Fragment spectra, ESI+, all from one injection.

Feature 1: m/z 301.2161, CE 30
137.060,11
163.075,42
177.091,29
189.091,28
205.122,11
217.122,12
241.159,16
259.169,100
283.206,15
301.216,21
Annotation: C20H29O2+; most likely C20H28O2 as [M+H]+. No structure assigned. Likely class: Prenol lipids.
Candidates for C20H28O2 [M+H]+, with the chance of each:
  Sugiol, CC(C)c1cc2c(cc1O)C1(C)CCCC(C)(C)C1CC2=O, p=18%
  CC(C)c1cc2c(cc1O)C(=O)CC1C(C)(C)CCCC21C, p=9%
  CC(C)C1=C2CCC3C(C)(C)CCCC3(C)C2=CC(=O)C1=O, p=8%
  Buddlejone, CC(C)C1=CC=C2C(=C(O)CC3C(C)(C)CCCC23C)C1=O, p=7%
  something else, p=58%
Peak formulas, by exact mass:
  137.060 C8H9O2+
  163.075 C10H11O2+
  177.091 C11H13O2+
  189.091 C12H13O2+
  205.122 C13H17O2+ (C7H12 lost)
  217.122 C14H17O2+ (C6H12 lost)
  241.159 C17H21O+ (C3H8O lost)
  259.169 C17H23O2+ (C3H6 lost)
  283.206 C20H27O+ (H2O lost)
  301.216 precursor

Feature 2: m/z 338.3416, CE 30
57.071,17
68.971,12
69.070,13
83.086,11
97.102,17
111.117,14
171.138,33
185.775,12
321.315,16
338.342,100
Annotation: Ion formula probably C22H44NO+.

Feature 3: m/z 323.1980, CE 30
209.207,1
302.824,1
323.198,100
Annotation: Composition C20H28NaO2+; not identified further. This ion alone may not settle the call.

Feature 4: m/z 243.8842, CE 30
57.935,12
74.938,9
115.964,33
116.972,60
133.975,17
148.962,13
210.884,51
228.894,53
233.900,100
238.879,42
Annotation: Likely inorganic or metal-containing ion.

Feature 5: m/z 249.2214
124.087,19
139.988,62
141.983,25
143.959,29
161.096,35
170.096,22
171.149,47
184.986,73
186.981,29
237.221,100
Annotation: Ion formula probably C17H29O+. Some main peaks are unassigned, so the spectrum may be mixed.

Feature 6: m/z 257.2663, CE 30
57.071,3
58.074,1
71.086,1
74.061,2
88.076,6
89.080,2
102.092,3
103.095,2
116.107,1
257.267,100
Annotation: Unknown.

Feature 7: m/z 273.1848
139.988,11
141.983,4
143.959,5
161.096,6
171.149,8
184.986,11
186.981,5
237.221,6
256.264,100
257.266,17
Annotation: Ion formula probably C18H25O2+. This scan alone may not settle the call. Some main peaks are unassigned, so the spectrum may be mixed.

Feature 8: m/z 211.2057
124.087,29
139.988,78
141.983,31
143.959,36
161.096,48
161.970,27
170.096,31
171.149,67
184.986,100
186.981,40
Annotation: Composition C14H27O+; not identified further. This scan alone may not settle the call. Some main peaks are unassigned, so the spectrum may be mixed.

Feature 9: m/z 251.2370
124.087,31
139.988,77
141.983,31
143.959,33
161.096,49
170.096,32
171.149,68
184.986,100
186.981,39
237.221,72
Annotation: Composition C17H31O+; not identified further. This scan alone may not settle the call. Some main peaks are unassigned, so the spectrum may be mixed.

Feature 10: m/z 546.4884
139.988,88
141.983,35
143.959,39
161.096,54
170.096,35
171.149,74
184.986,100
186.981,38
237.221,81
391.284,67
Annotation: Ion formula probably C35H64NO3+. This scan alone may not settle the call. Some main peaks are unassigned, so the spectrum may be mixed.

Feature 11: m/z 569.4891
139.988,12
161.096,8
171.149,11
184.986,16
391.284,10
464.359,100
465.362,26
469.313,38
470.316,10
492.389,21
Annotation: Composition C33H65N2O5+; not identified further. This scan alone may not settle the call. Some main peaks are unassigned, so the spectrum may be mixed.

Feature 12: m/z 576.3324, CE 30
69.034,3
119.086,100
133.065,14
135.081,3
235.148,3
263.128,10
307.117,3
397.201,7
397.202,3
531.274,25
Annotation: By mass alone: 133.065 C9H9O+, 119.086 C9H11+.

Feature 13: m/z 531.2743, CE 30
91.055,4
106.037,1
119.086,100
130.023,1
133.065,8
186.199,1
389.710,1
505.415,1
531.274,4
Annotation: Formula candidates: C33H39O6+, score 0.83. If C33H39O6+: fragment formulas: 133.065 C9H9O+, 119.086 C9H11+.

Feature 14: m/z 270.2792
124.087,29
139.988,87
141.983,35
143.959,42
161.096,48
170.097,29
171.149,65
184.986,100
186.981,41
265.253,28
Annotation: Ion formula probably C17H36NO+. This scan alone may not settle the call. Some main peaks are unassigned, so the spectrum may be mixed.

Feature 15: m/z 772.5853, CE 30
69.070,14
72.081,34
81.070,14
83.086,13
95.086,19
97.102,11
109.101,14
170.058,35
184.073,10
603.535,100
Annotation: C43H83NO8P+; most likely C43H82NO8P as [M+H]+. No structure assigned. Likely class: Glycerophospholipids.
Candidates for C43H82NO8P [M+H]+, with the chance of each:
  PE-NMe2(18:1(11Z)/18:1(11Z)), CCCCCCC=CCCCCCCCCCC(=O)OCC(COP(=O)(O)OCCN(C)C)OC(=O)CCCCCCCCCC=CCCCCCC, p=5%
  CCCCCCCCC=CCCCCCCCC(=O)OCC(COP(=O)(O)OCCNCC)OC(=O)CCCCCCCC=CCCCCCCCC, p=4%
  something else, p=91%
Peak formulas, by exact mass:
  69.070 C5H9+
  72.081 C4H10N+
  81.070 C6H9+
  83.086 C6H11+
  95.086 C7H11+
  97.102 C7H13+
  109.101 C8H13+
  170.058 C4H13NO4P+
  184.073 C5H15NO4P+
  603.535 C39H71O4+

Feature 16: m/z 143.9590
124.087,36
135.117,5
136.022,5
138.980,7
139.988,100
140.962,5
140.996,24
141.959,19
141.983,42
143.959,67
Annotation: Likely inorganic or metal-containing ion. This scan alone may not settle the call.

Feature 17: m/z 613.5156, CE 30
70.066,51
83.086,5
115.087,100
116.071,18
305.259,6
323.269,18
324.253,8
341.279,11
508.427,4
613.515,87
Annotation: C35H69N2O6+; most likely C35H68N2O6 as [M+H]+. No structure assigned. Likely class: Carboxylic acids and derivatives.
Candidates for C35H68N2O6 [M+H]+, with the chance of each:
  CCCCCCCCCCCCCC(O)CC(=O)OC(CCCCCCCCCCC)CC(=O)NC(CCCN)C(=O)O (in silico), p=13%
  CC(C)CCCCCCCCCCC(O)CC(=O)OC(CCCCCCCCC(C)C)CC(=O)NC(CCCN)C(=O)O (in silico), p=7%
  something else, p=80%
Peak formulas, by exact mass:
  70.066 C4H8N+
  83.086 C6H11+
  115.087 C5H11N2O+
  116.071 C5H10NO2+
  305.259 C19H33N2O+
  613.515 precursor

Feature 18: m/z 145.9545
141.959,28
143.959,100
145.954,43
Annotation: Likely inorganic or metal-containing ion. This scan alone may not settle the call.

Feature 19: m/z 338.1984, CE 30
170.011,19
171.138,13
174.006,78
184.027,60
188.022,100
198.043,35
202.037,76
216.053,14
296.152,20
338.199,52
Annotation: Losses from the precursor: C3H6 to 296.152. By mass alone: 171.138 C10H19O2+.

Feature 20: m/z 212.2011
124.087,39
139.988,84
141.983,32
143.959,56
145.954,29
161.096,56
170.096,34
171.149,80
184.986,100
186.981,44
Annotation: Unknown.

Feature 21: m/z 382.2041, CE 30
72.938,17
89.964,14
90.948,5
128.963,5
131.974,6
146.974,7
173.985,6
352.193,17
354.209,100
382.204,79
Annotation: Losses from the precursor: CO to 354.209, CH2O to 352.193.

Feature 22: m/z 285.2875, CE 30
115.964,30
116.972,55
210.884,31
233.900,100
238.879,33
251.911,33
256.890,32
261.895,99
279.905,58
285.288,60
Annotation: No annotation.

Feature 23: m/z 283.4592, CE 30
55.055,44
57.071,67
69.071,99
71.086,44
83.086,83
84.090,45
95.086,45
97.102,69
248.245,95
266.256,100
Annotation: By mass alone: 83.086 C6H11+.

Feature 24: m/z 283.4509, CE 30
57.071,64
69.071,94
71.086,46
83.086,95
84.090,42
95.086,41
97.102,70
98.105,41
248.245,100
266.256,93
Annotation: By mass alone: 83.086 C6H11+, 71.086 C5H11+.

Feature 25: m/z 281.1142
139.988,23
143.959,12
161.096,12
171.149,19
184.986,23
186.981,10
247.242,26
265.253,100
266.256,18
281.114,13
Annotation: By mass alone: 161.096 C11H13O+.

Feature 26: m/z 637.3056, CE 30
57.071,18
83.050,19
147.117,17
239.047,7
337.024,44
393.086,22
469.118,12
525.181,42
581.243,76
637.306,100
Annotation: [M+H]+ of C33H50O8P2; best candidate, uncertain: CC(C)(C)c1ccc(OP2(=O)OCC3(CO2)COP(=O)(Oc2ccc(C(C)(C)C)cc2C(C)(C)C)OC3)c(C(C)(C)C)c1.
Candidates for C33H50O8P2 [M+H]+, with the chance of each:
  CC(C)(C)c1ccc(OP2(=O)OCC3(CO2)COP(=O)(Oc2ccc(C(C)(C)C)cc2C(C)(C)C)OC3)c(C(C)(C)C)c1, p=64%
  something else, p=36%
Peak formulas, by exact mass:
  57.071 C4H9+
  83.050 C5H7O+
  147.117 C11H15+
  239.047 C11H12O4P+
  393.086 C15H23O8P2+
  469.118 C21H27O8P2+
  525.181 C25H35O8P2+
  581.243 C29H43O8P2+ (C4H8 lost)
  637.306 precursor

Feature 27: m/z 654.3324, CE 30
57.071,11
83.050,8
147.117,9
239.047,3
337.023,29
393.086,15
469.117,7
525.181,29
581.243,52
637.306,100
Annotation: [M+NH4]+ of C33H50O8P2; best candidate, uncertain: CC(C)(C)c1ccc(OP2(=O)OCC3(CO2)COP(=O)(Oc2ccc(C(C)(C)C)cc2C(C)(C)C)OC3)c(C(C)(C)C)c1. Likely class: Organic phosphoric acids and derivatives.
Candidates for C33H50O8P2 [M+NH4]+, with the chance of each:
  CC(C)(C)c1ccc(OP2(=O)OCC3(CO2)COP(=O)(Oc2ccc(C(C)(C)C)cc2C(C)(C)C)OC3)c(C(C)(C)C)c1, p=64%
  something else, p=36%
Peak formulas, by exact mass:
  57.071 C4H9+
  83.050 C5H7O+
  147.117 C11H15+
  525.181 C25H35O8P2+
  581.243 C29H43O8P2+ (C4H11N lost)
  637.306 C33H51O8P2+ (NH3 lost)

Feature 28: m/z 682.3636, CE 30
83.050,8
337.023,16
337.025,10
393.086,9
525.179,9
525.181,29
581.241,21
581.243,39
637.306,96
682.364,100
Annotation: By mass alone: 83.050 C5H7O+.

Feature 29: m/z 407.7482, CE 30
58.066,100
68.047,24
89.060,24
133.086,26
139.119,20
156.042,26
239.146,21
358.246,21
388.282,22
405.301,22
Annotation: By mass alone: 133.086 C6H13O3+, 89.060 C4H9O2+. Commonly read as 133.086 (polyethylene glycol unit), 89.060 (polyethylene glycol unit), though other structures fit.

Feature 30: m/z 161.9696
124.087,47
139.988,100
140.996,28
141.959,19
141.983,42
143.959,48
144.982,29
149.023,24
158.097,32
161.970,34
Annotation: Losses from the precursor: H2O to 143.959.

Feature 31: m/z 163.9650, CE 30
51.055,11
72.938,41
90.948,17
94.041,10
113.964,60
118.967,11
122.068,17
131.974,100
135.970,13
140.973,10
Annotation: Likely inorganic or metal-containing ion.

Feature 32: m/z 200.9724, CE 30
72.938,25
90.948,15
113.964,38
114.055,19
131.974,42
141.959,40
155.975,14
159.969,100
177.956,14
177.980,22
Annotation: Likely inorganic or metal-containing ion.

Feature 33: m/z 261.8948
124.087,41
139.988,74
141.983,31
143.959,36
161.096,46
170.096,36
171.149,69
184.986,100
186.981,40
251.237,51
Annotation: Unassigned.

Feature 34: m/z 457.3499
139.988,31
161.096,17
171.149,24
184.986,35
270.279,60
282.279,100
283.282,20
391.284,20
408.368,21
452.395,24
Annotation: No confident match or formula.
